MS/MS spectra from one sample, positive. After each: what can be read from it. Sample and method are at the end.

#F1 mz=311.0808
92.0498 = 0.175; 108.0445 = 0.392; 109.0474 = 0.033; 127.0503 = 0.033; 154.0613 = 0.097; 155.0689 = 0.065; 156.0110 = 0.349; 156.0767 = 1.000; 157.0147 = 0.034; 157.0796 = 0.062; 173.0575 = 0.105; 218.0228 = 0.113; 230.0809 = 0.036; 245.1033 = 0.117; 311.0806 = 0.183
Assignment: Main product ions: 156.0767 C6H10N3O2+, 108.0445 C6H6NO+. [M+H]+ of C12H14N4O4S, probably Sulfadimethoxine, COc1cc(NS(=O)(=O)c2ccc(N)cc2)nc(OC)n1. Likely class: Benzene and substituted derivatives. Retention 4.3 min.
Possible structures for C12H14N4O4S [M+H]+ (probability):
  0.79 Sulfadimethoxine, COc1cc(NS(=O)(=O)c2ccc(N)cc2)nc(OC)n1
  0.09 sulphamoprine, COc1cc(OC)nc(NS(=O)(=O)c2ccc(N)cc2)n1
  0.05 Sulfadoxine, COc1ncnc(NS(=O)(=O)c2ccc(N)cc2)c1OC
  0.07 none of these

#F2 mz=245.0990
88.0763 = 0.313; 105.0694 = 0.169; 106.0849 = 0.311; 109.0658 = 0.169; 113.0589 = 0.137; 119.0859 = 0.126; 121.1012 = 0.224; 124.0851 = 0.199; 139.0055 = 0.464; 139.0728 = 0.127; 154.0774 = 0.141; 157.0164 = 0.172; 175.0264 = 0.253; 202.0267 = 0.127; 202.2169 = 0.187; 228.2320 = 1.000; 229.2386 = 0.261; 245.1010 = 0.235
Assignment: Low-mass fragments fit 119.0859 C9H11+, 106.0849 C4H12NO2+, 88.0763 C4H10NO+. Retention 5.0 min.

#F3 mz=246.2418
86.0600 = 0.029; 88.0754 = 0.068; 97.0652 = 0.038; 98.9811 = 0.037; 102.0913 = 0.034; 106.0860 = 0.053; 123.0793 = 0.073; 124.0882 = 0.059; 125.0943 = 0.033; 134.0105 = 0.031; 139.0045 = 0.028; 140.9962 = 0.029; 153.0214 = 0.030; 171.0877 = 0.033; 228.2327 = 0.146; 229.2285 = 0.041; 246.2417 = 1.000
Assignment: Peaks explained: 228.2327 C14H30NO+, 106.0860 C4H12NO2+, 102.0913 C5H12NO+, 97.0652 C6H9O+, 88.0754 C4H10NO+, 86.0600 C4H8NO+. Best ion formula, uncertain: C14H32NO2+. Retention 5.1 min.

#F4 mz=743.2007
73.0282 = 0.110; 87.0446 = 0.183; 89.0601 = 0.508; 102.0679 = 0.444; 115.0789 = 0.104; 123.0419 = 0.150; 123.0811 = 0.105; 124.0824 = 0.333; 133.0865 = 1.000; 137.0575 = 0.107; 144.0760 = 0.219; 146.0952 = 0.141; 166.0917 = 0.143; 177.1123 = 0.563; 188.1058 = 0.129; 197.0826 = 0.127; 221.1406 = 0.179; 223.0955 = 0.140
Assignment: Low-mass fragments fit 89.0601 C4H9O2+, 87.0446 C4H7O2+, 73.0282 C3H5O2+. Often a marker: 89.0601 (polyethylene glycol unit); isomers are possible. Retention 5.4 min.

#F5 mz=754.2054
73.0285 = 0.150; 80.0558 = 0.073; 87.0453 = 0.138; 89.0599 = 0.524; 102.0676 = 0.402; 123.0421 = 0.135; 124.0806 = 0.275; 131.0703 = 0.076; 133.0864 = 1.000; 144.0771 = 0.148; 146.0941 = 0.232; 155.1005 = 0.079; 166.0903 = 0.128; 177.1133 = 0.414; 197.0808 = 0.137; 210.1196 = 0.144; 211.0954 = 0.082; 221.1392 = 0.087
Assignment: Low-mass fragments fit 89.0599 C4H9O2+, 87.0453 C4H7O2+, 73.0285 C3H5O2+. Often a marker: 89.0599 (polyethylene glycol unit); isomers are possible. Retention 5.4 min.

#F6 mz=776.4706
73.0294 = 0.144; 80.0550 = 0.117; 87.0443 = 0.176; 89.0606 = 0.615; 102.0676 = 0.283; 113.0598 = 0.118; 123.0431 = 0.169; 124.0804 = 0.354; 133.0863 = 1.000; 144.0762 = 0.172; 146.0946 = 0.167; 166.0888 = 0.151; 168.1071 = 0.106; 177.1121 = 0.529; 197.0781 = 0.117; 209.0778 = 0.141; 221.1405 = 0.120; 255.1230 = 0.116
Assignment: Low-mass fragments fit 89.0606 C4H9O2+, 87.0443 C4H7O2+, 73.0294 C3H5O2+. Often a marker: 89.0606 (polyethylene glycol unit); isomers are possible. Retention 5.4 min.

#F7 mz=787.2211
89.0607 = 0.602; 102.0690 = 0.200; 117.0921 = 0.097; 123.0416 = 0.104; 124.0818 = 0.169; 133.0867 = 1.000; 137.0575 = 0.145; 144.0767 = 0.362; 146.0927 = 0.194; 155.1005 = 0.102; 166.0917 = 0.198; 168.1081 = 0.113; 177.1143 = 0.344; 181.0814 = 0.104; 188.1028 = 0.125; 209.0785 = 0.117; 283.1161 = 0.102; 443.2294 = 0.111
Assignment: Low-mass fragments fit 89.0607 C4H9O2+. Often a marker: 89.0607 (polyethylene glycol unit); isomers are possible. Retention 5.4 min.

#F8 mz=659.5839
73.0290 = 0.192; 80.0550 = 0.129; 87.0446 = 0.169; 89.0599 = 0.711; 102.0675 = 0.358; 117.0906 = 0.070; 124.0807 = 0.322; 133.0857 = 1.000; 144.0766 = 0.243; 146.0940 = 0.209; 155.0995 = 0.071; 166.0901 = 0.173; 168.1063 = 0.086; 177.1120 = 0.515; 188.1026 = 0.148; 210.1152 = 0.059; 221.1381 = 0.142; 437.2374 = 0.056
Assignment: Low-mass fragments fit 89.0599 C4H9O2+, 87.0446 C4H7O2+, 73.0290 C3H5O2+. Often a marker: 89.0599 (polyethylene glycol unit); isomers are possible. Retention 5.4 min.

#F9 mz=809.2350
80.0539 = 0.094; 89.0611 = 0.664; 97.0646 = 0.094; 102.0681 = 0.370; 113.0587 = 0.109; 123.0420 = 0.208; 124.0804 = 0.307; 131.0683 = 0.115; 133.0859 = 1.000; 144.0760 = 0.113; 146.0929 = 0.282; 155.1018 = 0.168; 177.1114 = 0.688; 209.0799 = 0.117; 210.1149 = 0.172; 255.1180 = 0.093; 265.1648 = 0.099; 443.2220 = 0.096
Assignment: Low-mass fragments fit 89.0611 C4H9O2+. Often a marker: 89.0611 (polyethylene glycol unit); isomers are possible. Retention 5.4 min.

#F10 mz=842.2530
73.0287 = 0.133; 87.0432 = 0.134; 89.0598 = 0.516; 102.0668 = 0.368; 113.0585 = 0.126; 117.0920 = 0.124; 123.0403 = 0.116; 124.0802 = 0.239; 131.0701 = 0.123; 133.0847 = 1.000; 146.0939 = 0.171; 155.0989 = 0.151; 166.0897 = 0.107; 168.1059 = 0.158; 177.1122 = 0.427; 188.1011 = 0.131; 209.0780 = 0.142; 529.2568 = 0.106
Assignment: Low-mass fragments fit 89.0598 C4H9O2+, 87.0432 C4H7O2+, 73.0287 C3H5O2+. Often a marker: 89.0598 (polyethylene glycol unit); isomers are possible. Retention 5.4 min.

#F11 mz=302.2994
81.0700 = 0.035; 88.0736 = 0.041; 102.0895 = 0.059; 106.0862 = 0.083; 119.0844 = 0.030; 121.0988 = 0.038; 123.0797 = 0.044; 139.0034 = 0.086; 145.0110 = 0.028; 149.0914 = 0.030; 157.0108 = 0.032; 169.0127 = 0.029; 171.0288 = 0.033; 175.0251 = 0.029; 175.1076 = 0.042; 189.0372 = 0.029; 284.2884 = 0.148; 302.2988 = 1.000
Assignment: Losses from the precursor: H2O to 284.2884. Retention 6.5 min.

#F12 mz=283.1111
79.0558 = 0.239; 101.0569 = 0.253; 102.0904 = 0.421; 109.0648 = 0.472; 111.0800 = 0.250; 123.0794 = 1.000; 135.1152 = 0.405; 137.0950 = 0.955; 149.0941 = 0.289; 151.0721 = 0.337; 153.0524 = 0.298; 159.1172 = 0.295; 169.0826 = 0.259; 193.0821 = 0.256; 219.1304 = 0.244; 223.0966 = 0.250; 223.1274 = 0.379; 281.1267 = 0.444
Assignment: Low-mass fragments fit 159.1172 C12H15+, 79.0558 C6H7+. Retention 8.9 min.

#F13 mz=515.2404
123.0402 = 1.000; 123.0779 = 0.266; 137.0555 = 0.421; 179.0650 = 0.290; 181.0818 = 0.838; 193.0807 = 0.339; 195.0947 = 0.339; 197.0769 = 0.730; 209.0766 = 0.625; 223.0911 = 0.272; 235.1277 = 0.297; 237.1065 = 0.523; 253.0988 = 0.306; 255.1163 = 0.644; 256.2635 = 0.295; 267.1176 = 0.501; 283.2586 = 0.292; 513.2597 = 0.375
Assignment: Best ion formula, uncertain: C21H35N6O9+. This spectrum alone may not be enough to confirm it. Retention 9.6 min.

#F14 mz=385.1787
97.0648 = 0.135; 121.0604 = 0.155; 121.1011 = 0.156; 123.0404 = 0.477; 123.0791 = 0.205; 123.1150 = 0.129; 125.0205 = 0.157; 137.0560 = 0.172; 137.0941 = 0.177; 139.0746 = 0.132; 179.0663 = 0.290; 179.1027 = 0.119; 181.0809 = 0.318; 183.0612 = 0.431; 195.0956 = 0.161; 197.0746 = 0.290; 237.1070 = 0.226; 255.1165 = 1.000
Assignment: Unknown. Retention 9.7 min.

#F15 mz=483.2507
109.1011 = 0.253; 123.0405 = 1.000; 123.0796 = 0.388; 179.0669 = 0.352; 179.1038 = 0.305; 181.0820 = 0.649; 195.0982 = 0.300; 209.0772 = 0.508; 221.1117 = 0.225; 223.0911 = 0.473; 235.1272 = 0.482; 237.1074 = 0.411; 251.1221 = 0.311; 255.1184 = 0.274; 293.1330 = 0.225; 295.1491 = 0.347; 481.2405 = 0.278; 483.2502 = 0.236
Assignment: No confident match or formula. Retention 10.0 min.

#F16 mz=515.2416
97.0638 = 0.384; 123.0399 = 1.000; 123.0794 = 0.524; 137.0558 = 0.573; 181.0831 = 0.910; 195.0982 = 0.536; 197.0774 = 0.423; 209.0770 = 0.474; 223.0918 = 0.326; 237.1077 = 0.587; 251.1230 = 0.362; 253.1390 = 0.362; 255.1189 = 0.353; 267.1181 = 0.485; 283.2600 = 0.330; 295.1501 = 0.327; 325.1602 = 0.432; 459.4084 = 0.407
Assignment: Best ion formula, uncertain: C21H35N6O9+. This spectrum alone may not be enough to confirm it. Retention 10.1 min.

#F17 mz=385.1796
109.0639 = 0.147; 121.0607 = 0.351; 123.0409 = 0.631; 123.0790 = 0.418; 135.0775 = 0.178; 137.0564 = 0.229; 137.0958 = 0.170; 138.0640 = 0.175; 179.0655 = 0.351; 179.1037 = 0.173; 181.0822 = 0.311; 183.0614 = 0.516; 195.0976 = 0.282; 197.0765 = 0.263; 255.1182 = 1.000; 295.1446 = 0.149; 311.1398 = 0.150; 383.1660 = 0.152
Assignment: No annotation. Retention 10.2 min.

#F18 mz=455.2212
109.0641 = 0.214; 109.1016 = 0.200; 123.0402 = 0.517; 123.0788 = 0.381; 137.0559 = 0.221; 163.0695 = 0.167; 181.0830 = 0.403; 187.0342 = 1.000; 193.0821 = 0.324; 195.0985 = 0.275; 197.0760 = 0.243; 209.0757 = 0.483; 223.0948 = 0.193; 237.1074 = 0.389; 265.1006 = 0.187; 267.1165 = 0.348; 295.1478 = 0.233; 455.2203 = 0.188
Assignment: Likely formula C21H36O9 ([M+Na]+, ion C21H36NaO9+). This scan alone may not settle the call. Retention 10.3 min.

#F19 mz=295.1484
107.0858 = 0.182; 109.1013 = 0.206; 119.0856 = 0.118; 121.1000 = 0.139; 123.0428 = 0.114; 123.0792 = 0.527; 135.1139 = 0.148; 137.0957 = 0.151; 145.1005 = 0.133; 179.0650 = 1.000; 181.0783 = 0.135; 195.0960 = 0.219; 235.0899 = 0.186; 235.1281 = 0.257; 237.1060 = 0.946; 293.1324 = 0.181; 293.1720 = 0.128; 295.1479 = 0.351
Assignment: Best ion formula, uncertain: C12H19N6O3+. This spectrum alone may not be enough to confirm it. Retention 10.3 min.

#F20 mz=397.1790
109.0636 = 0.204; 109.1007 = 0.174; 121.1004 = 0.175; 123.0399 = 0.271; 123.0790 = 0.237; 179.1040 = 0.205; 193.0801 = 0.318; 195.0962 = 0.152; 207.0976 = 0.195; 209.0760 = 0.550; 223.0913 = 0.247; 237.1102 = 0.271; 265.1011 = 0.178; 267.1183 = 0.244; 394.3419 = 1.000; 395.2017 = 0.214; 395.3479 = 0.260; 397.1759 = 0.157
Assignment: Best ion formula, uncertain: C18H30NaO8+. This scan alone may not settle the call. Much of the strong signal is not assigned to this ion. Retention 10.3 min.

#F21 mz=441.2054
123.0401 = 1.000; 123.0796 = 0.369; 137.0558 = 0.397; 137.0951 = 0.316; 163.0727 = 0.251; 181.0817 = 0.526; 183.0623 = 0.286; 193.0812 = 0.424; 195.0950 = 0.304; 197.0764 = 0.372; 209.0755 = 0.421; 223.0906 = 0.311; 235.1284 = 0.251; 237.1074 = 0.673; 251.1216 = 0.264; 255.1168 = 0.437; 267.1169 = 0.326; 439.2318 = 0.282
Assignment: Best ion formula, uncertain: C20H34NaO9+. This scan alone may not settle the call. Retention 10.3 min.

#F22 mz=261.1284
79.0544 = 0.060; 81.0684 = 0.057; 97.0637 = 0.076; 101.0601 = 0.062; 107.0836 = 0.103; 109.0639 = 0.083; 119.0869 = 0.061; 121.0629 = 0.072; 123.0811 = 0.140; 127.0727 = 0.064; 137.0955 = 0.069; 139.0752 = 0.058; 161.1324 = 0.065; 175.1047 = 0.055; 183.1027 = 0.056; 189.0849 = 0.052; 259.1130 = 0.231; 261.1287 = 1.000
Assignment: Ion formula C19H17O+; adduct and structure open. This scan alone may not settle the call. Retention 10.4 min.

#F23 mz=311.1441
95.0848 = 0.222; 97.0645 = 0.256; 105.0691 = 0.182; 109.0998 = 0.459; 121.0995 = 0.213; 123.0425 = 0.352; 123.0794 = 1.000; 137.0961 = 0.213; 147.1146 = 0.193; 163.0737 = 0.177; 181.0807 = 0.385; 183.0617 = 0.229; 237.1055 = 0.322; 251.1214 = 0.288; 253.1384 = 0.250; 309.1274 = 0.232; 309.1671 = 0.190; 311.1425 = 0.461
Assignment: Assigned ions: 137.0961 C9H13O+, 97.0645 C6H9O+. Best ion formula, uncertain: C14H24NaO6+. Retention 10.6 min.

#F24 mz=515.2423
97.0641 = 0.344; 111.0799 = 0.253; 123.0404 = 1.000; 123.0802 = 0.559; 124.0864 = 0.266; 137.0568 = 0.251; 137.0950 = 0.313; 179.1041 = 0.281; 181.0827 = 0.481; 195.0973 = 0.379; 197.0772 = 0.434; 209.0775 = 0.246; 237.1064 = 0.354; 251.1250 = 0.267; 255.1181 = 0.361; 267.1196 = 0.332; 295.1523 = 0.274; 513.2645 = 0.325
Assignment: Best ion formula, uncertain: C21H35N6O9+. This spectrum alone may not be enough to confirm it. Retention 10.6 min.

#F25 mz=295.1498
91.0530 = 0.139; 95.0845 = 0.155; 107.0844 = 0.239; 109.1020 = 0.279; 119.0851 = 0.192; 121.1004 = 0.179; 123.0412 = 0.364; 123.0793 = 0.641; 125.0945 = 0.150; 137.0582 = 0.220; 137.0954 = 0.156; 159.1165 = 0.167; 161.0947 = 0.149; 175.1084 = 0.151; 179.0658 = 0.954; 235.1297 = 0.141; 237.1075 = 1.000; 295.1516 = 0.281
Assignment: Best ion formula, uncertain: C14H24NaO5+. This scan alone may not settle the call. Retention 10.8 min.

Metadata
Organism or sample type: Homo sapiens
Acquired on: maXis
Extract: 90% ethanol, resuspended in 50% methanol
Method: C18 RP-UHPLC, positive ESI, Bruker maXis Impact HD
Material: feces (swab extract)
Study: feeding study
